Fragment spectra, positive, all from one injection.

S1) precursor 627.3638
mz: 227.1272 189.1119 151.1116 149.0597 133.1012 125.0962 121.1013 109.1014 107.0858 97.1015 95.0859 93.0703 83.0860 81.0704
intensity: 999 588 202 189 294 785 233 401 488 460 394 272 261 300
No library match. Tentative formulas, best first: C35H51N2O8+, score 0.13. By mass alone: 109.1014 C8H13+, 107.0858 C8H11+, 97.1015 C7H13+, 95.0859 C7H11+, 93.0703 C7H9+, 83.0860 C6H11+, 81.0704 C6H9+. RT 305 s.

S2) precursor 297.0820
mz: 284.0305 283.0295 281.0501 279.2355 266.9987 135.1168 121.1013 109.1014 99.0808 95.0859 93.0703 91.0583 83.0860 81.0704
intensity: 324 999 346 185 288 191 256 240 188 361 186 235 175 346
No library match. Formula: undetermined. By mass alone: 95.0859 C7H11+, 93.0703 C7H9+, 83.0860 C6H11+, 81.0704 C6H9+. RT 306 s.

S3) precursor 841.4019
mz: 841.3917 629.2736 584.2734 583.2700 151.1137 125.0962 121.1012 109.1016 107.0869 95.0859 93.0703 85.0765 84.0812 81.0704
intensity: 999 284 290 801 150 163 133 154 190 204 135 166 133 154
ann: [C46H57N4O11+ (precursor)] - - [C36H39O7+] - - - [C8H13+] - [C7H11+] [C7H9+] [C4H9N2+] [C5H10N+] [C6H9+]
Tentative composition C46H57N4O11+. RT 350 s.

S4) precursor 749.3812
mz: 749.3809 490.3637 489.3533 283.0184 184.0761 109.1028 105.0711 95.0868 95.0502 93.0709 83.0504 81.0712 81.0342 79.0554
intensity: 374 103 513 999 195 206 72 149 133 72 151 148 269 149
ann: [C34H63NaO14P+ (precursor)] - [C28H50NaO5+] [C6H13NaO9P+] - - - - - [C7H9+] - - [C5H5O+] -
Tentatively the lipid PI O-25:2;O2 (C34H63O14P, [M+Na]+). RT 468 s.

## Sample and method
Listed for the study as a whole: Homo sapiens, environmental samples
Mass spectrometer: Orbitrap (Q-Exactive)
Study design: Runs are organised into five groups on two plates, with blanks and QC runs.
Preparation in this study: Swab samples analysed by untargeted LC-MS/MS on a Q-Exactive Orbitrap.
Material: swab
